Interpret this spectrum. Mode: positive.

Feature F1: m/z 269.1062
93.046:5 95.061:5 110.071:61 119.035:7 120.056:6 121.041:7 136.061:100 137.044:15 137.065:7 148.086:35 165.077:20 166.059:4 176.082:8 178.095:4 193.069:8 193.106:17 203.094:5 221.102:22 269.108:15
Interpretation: Losses from the precursor: CH4S to 221.102. Low-mass fragments fit 110.071 C5H8N3+. Possible markers: 110.071 (histidine immonium). No formula scored well. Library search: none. RT = 0.4 min

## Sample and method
Source given for the study: food fermentation metagenome
Instrument: maXis
Preparation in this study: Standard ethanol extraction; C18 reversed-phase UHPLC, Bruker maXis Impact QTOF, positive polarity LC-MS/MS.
Extract: ethanol
Food category: Infant_formula_NFS
Method: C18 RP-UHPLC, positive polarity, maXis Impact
Data set: GFOP - Food - Plate18 fermentedLQ
Tags: Global FoodOmics, GFOP, food, fermented, liquid, beverage
